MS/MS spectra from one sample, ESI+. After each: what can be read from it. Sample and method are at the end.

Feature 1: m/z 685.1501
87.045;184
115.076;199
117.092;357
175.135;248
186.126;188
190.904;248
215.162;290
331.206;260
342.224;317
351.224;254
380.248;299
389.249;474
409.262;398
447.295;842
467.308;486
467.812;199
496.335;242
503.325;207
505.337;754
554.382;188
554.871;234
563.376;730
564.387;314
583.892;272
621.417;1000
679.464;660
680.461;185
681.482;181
Fragments with one fitting formula: 117.092 C6H13O2+, 115.076 C6H11O2+, 87.045 C4H7O2+. Formula: undetermined. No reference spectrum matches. Elutes at 625 s.

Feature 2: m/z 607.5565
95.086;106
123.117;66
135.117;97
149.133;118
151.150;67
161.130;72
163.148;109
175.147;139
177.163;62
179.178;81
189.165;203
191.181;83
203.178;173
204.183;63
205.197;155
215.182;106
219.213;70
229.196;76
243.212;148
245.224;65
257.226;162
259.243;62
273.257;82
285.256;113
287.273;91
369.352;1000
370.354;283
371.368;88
Fragments with one fitting formula: 163.148 C12H19+, 149.133 C11H17+, 135.117 C10H15+, 123.117 C9H15+, 95.086 C7H11+. Ranked ion formulas (unconfirmed): C41H71N2O+ (71% of fragment height). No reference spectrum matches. Elutes at 495 s.

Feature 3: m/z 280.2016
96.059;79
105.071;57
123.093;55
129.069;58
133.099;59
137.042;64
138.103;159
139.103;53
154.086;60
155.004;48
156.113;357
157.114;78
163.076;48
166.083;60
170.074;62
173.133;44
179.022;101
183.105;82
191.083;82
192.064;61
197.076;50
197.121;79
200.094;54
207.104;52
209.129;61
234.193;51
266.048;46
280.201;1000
Fragments with one fitting formula: 173.133 C13H17+, 156.113 C7H14N3O+, 129.069 C10H9+. Ranked ion formulas (unconfirmed): C15H26N3O2+ (41% of fragment height). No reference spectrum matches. Elutes at 241 s.

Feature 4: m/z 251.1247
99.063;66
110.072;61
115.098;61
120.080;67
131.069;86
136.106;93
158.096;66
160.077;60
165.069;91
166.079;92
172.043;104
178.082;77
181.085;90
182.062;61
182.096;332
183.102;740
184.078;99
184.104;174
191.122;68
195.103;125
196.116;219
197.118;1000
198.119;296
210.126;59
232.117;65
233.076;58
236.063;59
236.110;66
Fragments with one fitting formula: 120.080 C8H10N+. Formula: undetermined. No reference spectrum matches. Elutes at 257 s.

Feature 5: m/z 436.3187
110.073;221
133.099;92
139.055;68 C11H7+
147.112;56 C6H15N2O2+
156.077;207 C6H10N3O2+
159.117;83 C12H15+
199.148;91 C15H19+
204.175;643 C14H22N+
213.161;72 C11H21N2O2+
215.182;80
227.143;59 C16H19O+
245.151;61
258.186;61 C17H24NO+
267.206;332 C15H27N2O2+
275.214;80
276.196;437 C17H26NO2+
321.223;58
335.191;140
339.225;157
353.210;76
355.265;1000
356.267;395
389.157;66
409.185;184
411.225;154
418.311;70
427.193;146
429.232;209
Ion formula probably C24H42N3O4+. This scan alone may not settle the call. Elutes at 313 s.
Possible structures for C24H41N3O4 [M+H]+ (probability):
- CCCCCCCCCCC(=O)CCCCCCC(=O)NC(Cc1cnc[nH]1)C(=O)O (in silico): 0.08
- none of these: 0.92

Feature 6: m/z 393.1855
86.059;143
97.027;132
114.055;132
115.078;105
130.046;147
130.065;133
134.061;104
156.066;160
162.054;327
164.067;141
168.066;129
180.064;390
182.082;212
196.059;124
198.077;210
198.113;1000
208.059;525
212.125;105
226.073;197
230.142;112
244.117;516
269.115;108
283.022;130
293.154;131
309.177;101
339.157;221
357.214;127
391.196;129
Fragments with one fitting formula: 168.066 C8H10NO3+, 156.066 C7H10NO3+, 130.065 C9H8N+, 114.055 C5H8NO2+, 86.059 C4H8NO+. Formula: undetermined. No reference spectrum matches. Elutes at 58 s.

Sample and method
Organism or sample type: Mus musculus
Instrument: impact
Study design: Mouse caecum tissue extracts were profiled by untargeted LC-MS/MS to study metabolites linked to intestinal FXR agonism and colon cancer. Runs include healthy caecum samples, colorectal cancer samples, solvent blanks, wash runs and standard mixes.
Health: healthy
Extract: methanol-water (1:1)
Material: caecum tissue
Method: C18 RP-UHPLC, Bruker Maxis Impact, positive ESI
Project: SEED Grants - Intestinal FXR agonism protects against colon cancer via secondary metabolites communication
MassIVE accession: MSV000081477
